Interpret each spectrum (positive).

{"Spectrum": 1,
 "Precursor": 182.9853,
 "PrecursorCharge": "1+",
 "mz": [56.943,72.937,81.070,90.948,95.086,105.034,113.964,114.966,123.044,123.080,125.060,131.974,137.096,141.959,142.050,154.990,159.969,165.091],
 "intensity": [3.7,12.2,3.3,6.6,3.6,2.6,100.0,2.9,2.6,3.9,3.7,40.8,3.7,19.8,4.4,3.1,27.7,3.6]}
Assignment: Likely inorganic or metal-containing ion. Retention 2.7 min.

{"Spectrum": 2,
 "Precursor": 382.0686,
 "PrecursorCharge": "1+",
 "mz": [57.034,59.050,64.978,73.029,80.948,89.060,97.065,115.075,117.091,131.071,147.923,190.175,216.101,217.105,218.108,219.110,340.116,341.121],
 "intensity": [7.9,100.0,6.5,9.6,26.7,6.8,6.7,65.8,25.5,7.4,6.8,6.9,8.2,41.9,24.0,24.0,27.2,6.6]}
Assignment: Ion formula probably C18H17KNO6+. Another ion of the same compound would help confirm this. Retention 2.7 min.
Annotated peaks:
57.034 C3H5O+
59.050 C3H7O+
64.978 C2H2K+
73.029 C3H5O2+
89.060 C4H9O2+
97.065 C6H9O+
115.075 C6H11O2+
131.071 C6H11O3+
216.101 C13H14NO2+
218.108 C17H14+•

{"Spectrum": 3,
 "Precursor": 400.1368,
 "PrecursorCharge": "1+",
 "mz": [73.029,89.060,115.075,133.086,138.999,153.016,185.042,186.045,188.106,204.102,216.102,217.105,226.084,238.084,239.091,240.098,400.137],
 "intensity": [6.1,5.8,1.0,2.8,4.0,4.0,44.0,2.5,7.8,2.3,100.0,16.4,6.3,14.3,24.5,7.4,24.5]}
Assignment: C19H23NNaO7+; most likely C19H23NO7 as [M+Na]+. No structure assigned. Retention 2.7 min.
Annotated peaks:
73.029 C3H5O2+
89.060 C4H9O2+
185.042 C6H10NaO5+
188.106 C12H14NO+
216.102 C13H14NO2+
226.084 C12H13NNaO2+
238.084 C13H13NNaO2+
239.091 C12H15O5+
240.098 C13H15NNaO2+
400.137 C19H23NNaO7+ (precursor)

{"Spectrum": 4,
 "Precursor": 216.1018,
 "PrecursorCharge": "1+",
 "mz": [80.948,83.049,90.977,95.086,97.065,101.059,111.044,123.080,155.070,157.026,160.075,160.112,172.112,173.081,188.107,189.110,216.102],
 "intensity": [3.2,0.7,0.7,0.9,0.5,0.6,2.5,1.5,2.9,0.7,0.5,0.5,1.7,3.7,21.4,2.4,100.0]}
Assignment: Ion formula probably C13H14NO2+. Retention 2.7 min.
Annotated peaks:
95.086 C7H11+
111.044 C6H7O2+
123.080 C8H11O+ loss of C5H3NO
172.112 C12H14N+ loss of CO2
188.107 C12H14NO+ loss of CO
216.102 C13H14NO2+ (precursor)

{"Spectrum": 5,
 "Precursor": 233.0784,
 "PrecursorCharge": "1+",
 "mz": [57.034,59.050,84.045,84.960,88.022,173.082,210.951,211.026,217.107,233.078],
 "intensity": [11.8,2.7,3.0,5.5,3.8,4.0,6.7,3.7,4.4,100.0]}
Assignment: Ion formula probably C11H14NaO4+. This scan alone may not settle the call. Retention 2.7 min.

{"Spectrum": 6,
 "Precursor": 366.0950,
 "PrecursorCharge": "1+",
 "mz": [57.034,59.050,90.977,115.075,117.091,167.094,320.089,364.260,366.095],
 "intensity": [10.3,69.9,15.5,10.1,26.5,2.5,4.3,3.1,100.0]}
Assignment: C18H17NNaO6+; most likely C18H17NO6 as [M+Na]+. No structure assigned. Another ion of the same compound would help confirm this. Retention 2.7 min.
Annotated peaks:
57.034 C3H5O+
59.050 C3H7O+
115.075 C6H11O2+
320.089 C17H15NNaO4+ loss of CH2O2
366.095 C18H17NNaO6+ (precursor)

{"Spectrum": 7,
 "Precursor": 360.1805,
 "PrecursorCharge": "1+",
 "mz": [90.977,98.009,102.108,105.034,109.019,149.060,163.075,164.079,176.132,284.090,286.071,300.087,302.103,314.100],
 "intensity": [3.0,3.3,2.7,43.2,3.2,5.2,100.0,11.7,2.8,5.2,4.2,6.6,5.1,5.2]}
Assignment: C20H26NO5+; most likely C20H22O5 as [M+NH4]+. No structure assigned. This scan alone may not settle the call. Retention 2.7 min.
Candidates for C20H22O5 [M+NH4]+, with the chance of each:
Di(propylene glycol) dibenzoate, CC(COCC(C)OC(=O)c1ccccc1)OC(=O)c1ccccc1, p=0.27
2-(2-benzoyloxypropoxy)propyl benzoate, CC(COC(=O)c1ccccc1)OCC(C)OC(=O)c1ccccc1, p=0.11
3-(3-benzoyloxypropoxy)propyl benzoate, O=C(OCCCOCCCOC(=O)c1ccccc1)c1ccccc1, p=0.07
2-(1-benzoyloxypropan-2-yloxy)propyl benzoate, CC(COC(=O)c1ccccc1)OC(C)COC(=O)c1ccccc1, p=0.06
other, p=0.49
Annotated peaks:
105.034 C7H5O+
149.060 C9H9O2+
163.075 C10H11O2+
302.103 C16H16NO5+ loss of C4H10

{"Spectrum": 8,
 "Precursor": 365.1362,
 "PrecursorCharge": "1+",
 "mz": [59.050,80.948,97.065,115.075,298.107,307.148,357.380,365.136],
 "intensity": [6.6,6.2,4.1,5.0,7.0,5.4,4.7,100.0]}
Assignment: Ion formula probably C20H22NaO5+. This scan alone may not settle the call. Retention 2.7 min.

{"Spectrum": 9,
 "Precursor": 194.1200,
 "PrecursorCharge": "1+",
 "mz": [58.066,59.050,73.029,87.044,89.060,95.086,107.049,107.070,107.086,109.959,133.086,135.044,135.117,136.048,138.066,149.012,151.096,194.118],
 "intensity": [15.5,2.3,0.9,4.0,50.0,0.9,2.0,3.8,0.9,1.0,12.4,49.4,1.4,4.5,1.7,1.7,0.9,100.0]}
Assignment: C11H16NO2+; most likely C11H15NO2 as [M+H]+. No structure assigned. Retention 2.7 min.
Annotated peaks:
58.066 C3H8N+
59.050 C3H7O+
87.044 C4H7O2+
107.049 C7H7O+ loss of C4H9NO
135.044 C8H7O2+ loss of C3H9N
194.118 C11H16NO2+ (precursor)

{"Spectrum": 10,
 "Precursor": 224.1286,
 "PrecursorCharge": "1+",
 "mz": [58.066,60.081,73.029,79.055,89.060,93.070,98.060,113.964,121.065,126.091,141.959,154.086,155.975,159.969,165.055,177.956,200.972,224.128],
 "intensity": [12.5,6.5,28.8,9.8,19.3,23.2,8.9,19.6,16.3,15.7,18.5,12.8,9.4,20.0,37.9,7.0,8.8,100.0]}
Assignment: Ion formula probably C12H18NO3+. Retention 2.7 min.
Annotated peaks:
58.066 C3H8N+
60.081 C3H10N+
73.029 C3H5O2+
79.055 C6H7+
93.070 C7H9+
98.060 C5H8NO+
121.065 C8H9O+
126.091 C7H12NO+ loss of C5H6O2
154.086 C8H12NO2+ loss of C4H6O
165.055 C9H9O3+ loss of C3H9N
224.128 C12H18NO3+ (precursor)

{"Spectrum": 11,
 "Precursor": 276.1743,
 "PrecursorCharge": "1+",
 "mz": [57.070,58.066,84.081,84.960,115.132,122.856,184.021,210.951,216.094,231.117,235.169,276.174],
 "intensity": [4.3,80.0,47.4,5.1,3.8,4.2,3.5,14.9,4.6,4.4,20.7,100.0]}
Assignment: [M+H]+ of C20H21N; best candidate, uncertain: cyclobenzaprine, CN(C)CCC=C1c2ccccc2C=Cc2ccccc21. Retention 2.7 min.
Candidates, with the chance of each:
cyclobenzaprine, CN(C)CCC=C1c2ccccc2C=Cc2ccccc21 as [M+H]+, p=0.53
E-10-Hydroxyamitriptyline, CN(C)CCC=C1c2ccccc2CC(O)c2ccccc21 as [M+H-H2O]+, p=0.12
other, p=0.35
Annotated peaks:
57.070 C4H9+
58.066 C3H8N+
84.081 C5H10N+
231.117 C18H15+ loss of C2H7N
276.174 C20H22N+ (precursor)

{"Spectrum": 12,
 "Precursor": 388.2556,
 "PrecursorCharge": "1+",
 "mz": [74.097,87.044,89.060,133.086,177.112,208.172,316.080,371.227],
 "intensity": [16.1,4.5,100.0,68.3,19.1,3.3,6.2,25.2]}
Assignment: Likely Octaethylene glycol, OCCOCCOCCOCCOCCOCCOCCOCCO (C16H34O9, [M+NH4]+). Retention 2.7 min.
Candidates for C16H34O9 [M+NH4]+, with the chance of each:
Octaethylene glycol, OCCOCCOCCOCCOCCOCCOCCOCCO, p=0.90
other, p=0.10
Annotated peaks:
87.044 C4H7O2+
89.060 C4H9O2+ from *CCOCCO
133.086 C6H13O3+ from *CCOCCOCCO
177.112 C8H17O4+ from *CCOCCOCCOCCO
371.227 C16H35O9+ loss of NH3

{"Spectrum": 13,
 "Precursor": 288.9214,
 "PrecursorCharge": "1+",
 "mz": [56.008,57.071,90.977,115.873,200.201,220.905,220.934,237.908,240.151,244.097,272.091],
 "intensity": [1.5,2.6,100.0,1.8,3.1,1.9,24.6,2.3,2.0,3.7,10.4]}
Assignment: Likely inorganic or metal-containing ion. Retention 2.8 min.

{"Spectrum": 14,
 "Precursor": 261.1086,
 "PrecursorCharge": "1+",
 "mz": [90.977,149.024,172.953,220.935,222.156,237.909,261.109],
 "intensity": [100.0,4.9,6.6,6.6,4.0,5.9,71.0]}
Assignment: Likely inorganic or metal-containing ion. Retention 2.8 min.

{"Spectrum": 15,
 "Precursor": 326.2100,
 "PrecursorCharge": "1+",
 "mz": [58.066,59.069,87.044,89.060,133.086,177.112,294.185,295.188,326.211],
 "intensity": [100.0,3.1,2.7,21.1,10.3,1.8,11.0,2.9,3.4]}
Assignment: Ion formula probably C21H28NO2+. Retention 2.8 min.
Annotated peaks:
58.066 C3H8N+
294.185 C20H24NO+ loss of CH4O
326.211 C21H28NO2+ (precursor)

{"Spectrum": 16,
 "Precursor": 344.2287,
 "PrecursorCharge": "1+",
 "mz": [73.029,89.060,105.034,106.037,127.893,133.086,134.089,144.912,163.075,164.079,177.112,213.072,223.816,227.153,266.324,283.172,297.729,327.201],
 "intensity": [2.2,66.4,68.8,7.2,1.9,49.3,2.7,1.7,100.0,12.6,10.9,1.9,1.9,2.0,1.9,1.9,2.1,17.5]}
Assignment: Likely heptaethylene glycol, OCCOCCOCCOCCOCCOCCOCCO (C14H30O8, [M+NH4]+). Likely class: Organooxygen compounds. Retention 2.8 min.
Candidates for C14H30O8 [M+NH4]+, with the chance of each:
heptaethylene glycol, OCCOCCOCCOCCOCCOCCOCCO, p=0.89
other, p=0.11
Annotated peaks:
89.060 C4H9O2+ from *CCOCCO
105.034 C7H5O+
133.086 C6H13O3+ from *CCOCCOCCO
163.075 C10H11O2+
177.112 C8H17O4+ from *CCOCCOCCOCCO
327.201 C14H31O8+ loss of NH3

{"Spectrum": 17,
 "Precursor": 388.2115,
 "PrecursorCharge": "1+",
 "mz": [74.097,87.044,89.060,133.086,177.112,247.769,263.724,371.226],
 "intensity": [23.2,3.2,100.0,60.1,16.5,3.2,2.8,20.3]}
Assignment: Ion formula probably C22H30NO5+. Retention 2.8 min.

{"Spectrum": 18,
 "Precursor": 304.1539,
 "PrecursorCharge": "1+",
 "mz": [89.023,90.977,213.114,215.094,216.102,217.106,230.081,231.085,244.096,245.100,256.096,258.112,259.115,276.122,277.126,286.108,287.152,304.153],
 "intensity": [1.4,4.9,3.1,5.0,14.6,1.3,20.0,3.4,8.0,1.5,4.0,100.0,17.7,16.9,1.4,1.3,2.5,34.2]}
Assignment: C17H22NO4+; most likely C17H21NO4 as [M+H]+. No structure assigned. Retention 2.8 min.
Annotated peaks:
216.102 C13H14NO2+ loss of C4H8O2
230.081 C13H12NO3+ loss of C4H10O
244.096 C14H14NO3+ loss of C3H8O
256.096 C15H14NO3+ loss of C2H8O
258.112 C15H16NO3+ loss of C2H6O
276.122 C15H18NO4+ loss of C2H4
304.153 C17H22NO4+ (precursor)

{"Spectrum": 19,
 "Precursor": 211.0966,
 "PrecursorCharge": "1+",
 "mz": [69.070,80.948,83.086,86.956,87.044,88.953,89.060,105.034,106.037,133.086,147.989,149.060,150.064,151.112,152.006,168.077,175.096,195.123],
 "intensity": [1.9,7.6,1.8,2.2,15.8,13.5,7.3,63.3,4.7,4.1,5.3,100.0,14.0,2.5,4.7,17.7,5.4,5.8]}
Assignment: [M+H]+ of C11H14O4; best candidate, uncertain: 2-(2-Hydroxyethoxy)ethyl benzoate, O=C(OCCOCCO)c1ccccc1. Retention 2.8 min.
Candidates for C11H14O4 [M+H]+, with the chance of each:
2-(2-Hydroxyethoxy)ethyl benzoate, O=C(OCCOCCO)c1ccccc1, p=0.56
other, p=0.44
Annotated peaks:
87.044 C4H7O2+
89.060 C4H9O2+
105.034 C7H5O+
149.060 C9H9O2+ loss of C2H6O2
168.077 C9H12O3+•

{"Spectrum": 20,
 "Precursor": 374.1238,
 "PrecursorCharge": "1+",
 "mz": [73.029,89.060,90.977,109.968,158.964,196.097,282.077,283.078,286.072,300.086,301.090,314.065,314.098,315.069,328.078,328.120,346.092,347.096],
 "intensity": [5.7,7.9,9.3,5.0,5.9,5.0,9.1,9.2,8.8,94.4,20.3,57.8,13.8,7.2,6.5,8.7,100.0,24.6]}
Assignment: C19H20NO7+; most likely C19H19NO7 as [M+H]+. No structure assigned. Retention 2.8 min.
Annotated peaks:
73.029 C3H5O2+
89.060 C4H9O2+
196.097 C10H14NO3+
282.077 C16H12NO4+ loss of C3H8O3
286.072 C15H12NO5+ loss of C4H8O2
300.086 C16H14NO5+ loss of C3H6O2
314.065 C16H12NO6+ loss of C3H8O
346.092 C17H16NO7+ loss of C2H4

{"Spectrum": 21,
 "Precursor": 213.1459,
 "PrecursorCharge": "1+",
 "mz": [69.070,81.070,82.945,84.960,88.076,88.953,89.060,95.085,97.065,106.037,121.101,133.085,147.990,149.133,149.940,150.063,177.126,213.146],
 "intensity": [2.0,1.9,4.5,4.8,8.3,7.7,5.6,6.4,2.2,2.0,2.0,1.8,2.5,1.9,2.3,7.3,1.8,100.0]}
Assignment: Ion formula C10H22NaO3+; adduct and structure open. Another ion of the same compound would help confirm this. Retention 2.9 min.

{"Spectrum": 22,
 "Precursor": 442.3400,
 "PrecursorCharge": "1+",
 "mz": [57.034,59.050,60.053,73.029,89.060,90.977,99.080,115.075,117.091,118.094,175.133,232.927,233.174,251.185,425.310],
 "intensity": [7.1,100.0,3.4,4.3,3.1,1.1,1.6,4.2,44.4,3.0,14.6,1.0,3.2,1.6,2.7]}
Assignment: Likely PPG (7), CC(O)COC(C)COC(C)COC(C)COC(C)COC(C)COC(C)CO (C21H44O8, [M+NH4]+). Likely class: Organooxygen compounds. Retention 2.9 min.
Candidates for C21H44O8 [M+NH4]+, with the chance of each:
PPG (7), CC(O)COC(C)COC(C)COC(C)COC(C)COC(C)COC(C)CO, p=0.86
CC(O)COCC(C)OCC(C)OCC(C)OCC(C)OCC(C)OCC(C)O, p=0.03
other, p=0.11
Annotated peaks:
57.034 C3H5O+
59.050 C3H7O+
73.029 C3H5O2+
115.075 C6H11O2+
117.091 C6H13O2+
175.133 C9H19O3+

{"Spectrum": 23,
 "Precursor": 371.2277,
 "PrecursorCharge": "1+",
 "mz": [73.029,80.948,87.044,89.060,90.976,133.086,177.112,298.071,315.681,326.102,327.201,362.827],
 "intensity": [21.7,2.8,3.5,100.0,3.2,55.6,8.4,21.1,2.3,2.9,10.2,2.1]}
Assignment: Likely Octaethylene glycol, OCCOCCOCCOCCOCCOCCOCCOCCO (C16H34O9, [M+H]+). Retention 2.9 min.
Candidates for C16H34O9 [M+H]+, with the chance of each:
Octaethylene glycol, OCCOCCOCCOCCOCCOCCOCCOCCO, p=0.89
other, p=0.11
Annotated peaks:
73.029 C3H5O2+
89.060 C4H9O2+ from *CCOCCO
133.086 C6H13O3+ from *CCOCCOCCO
177.112 C8H17O4+ from *CCOCCOCCOCCO
327.201 C14H31O8+ loss of C2H4O

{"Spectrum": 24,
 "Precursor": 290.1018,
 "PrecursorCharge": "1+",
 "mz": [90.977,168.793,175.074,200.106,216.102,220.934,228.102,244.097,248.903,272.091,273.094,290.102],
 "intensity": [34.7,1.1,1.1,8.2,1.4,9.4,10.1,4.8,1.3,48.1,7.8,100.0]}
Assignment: Precursor loses H2O to 272.091, CH2O2 to 244.097. Retention 2.9 min.

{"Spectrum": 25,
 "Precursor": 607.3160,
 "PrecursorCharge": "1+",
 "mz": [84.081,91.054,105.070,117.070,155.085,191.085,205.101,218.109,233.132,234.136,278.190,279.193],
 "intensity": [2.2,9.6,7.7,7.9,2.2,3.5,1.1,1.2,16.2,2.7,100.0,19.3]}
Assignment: Small ions: 117.070 C9H9+, 105.070 C8H9+, 91.054 C7H7+. Retention 2.9 min.

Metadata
Species: Homo sapiens
Instrument: Q Exactive
Sample: method: C18 reverse phase, positive ESI, Q Exactive; extract: ethanol-water (9:1); run type: standard
